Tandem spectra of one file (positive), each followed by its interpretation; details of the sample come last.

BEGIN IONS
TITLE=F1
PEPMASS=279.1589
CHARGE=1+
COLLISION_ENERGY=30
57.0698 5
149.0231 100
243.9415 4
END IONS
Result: [M+H]+ of C16H22O4; a weak lead is Dibutyl phthalate, CCCCOC(=O)c1ccccc1C(=O)OCCCC or something close to it. Likely class: Benzene and substituted derivatives. RT 1101 s.
Possible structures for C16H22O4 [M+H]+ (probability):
  Dibutyl phthalate, CCCCOC(=O)c1ccccc1C(=O)OCCCC, p=0.32
  Diisobutyl phthalate, CC(C)COC(=O)c1ccccc1C(=O)OCC(C)C, p=0.09
  Octyl hydrogen phthalate, CCCCCCCCOC(=O)c1ccccc1C(=O)O, p=0.06
  2-(2-methylheptoxycarbonyl)benzoic acid, CCCCCC(C)COC(=O)c1ccccc1C(=O)O, p=0.03
  something else, p=0.50

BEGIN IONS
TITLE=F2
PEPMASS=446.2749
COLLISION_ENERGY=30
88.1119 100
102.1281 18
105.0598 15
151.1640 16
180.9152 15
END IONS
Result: Small ions: 88.1119 C5H14N+. No formula scored well. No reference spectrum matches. The spectrum may be mixed. RT 1100 s.

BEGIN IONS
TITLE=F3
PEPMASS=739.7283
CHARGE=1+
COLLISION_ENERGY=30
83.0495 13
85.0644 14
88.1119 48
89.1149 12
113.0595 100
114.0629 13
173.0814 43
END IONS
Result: Small ions: 173.0814 C9H9N4+, 113.0595 C6H9O2+, 88.1119 C5H14N+, 85.0644 C5H9O+. No formula scored well. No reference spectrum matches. RT 1099 s.

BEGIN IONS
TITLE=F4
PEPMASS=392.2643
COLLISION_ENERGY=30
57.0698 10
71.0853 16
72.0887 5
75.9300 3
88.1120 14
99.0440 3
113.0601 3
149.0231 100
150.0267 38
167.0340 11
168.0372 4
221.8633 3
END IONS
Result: Tentative composition C19H38NO7+. This ion alone may not settle the call. The spectrum may be mixed. RT 1101 s.

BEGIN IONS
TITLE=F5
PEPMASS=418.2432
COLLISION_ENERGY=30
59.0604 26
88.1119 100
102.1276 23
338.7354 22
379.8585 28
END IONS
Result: Small ions: 102.1276 C6H16N+, 88.1119 C5H14N+, 59.0604 C2H7N2+. No formula scored well. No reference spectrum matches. The spectrum may be mixed. RT 1099 s.

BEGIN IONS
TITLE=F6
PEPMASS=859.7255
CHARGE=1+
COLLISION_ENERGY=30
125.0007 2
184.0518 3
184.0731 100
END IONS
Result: Tentative composition C49H100N2O7P+. RT 1101 s.

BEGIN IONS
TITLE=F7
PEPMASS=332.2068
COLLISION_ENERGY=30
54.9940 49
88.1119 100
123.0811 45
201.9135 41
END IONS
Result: Tentative composition C16H30NO6+. This ion alone may not settle the call. The spectrum may be mixed. RT 1100 s.

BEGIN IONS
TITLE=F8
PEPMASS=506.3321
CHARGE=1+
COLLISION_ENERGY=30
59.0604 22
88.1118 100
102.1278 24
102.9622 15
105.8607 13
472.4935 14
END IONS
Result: Small ions: 102.1278 C6H16N+, 88.1118 C5H14N+, 59.0604 C2H7N2+. No formula scored well. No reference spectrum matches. RT 1100 s.

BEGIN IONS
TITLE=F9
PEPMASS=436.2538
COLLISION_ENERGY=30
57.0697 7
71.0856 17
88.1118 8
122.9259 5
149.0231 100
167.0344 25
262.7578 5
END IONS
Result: Small ions: 88.1118 C5H14N+, 71.0856 C5H11+, 57.0697 C4H9+. No formula scored well. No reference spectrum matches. The spectrum may be mixed. RT 1102 s.

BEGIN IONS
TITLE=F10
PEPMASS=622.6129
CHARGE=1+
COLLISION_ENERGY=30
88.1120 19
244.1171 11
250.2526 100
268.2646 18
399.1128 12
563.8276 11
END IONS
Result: A weak lead: Cer 40:1;O2, C40H79NO3, [M+H]+. A better scan would help confirm this. RT 1101 s.

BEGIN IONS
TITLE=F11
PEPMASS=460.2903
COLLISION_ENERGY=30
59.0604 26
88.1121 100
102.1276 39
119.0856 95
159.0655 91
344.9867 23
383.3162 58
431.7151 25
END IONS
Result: Small ions: 119.0856 C9H11+, 102.1276 C6H16N+, 88.1121 C5H14N+, 59.0604 C2H7N2+. No formula scored well. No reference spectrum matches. The spectrum may be mixed. RT 1102 s.

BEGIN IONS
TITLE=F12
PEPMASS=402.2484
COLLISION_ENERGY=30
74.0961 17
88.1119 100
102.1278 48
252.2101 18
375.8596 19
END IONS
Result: Tentative composition C20H36NO7+. This ion alone may not settle the call. The spectrum may be mixed. RT 1102 s.

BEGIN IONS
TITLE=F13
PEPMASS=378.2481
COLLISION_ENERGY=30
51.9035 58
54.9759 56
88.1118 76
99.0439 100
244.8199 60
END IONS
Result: Tentative composition C18H36NO7+. A better scan would help confirm this. The spectrum may be mixed. RT 1099 s.

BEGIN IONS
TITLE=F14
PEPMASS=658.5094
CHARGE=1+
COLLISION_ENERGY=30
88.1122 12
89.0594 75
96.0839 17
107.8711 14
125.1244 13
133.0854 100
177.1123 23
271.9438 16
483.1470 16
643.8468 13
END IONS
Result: Tentative composition C33H72NO11+. RT 1102 s.
Possible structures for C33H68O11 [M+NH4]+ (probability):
  C13-Alcohol-10-ethoxylate, CCCCCCCCCCCCCOCCOCCOCCOCCOCCOCCOCCOCCOCCOCCO, p=0.15
  something else, p=0.85

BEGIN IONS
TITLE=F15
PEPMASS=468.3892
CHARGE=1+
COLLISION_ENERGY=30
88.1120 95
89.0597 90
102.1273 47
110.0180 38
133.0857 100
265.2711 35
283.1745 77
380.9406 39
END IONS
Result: Tentative composition C24H54NO7+. RT 1101 s.

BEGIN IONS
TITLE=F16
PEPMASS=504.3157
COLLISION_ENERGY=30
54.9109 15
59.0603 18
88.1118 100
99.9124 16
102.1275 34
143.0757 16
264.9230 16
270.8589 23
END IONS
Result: Small ions: 102.1275 C6H16N+, 88.1118 C5H14N+, 59.0603 C2H7N2+. No formula scored well. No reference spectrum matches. The spectrum may be mixed. RT 1099 s.

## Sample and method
Organism: Caenorhabditis elegans
MS platform: Thermo Orbitrap ID-X Tribrid
Sample metadata: genotype: osm-8(dr170) mutant; medium: NGM plates with OP50, 51 mM NaCl; time: day 1 adult; material: whole worms (day 1 adults); method: positive mode lipidomics, C18; chromatography: Reversed phase; Thermo Accucore Vanquish C18+ UHPLC (100 x 2.1mm, 1.5um)
Dataset: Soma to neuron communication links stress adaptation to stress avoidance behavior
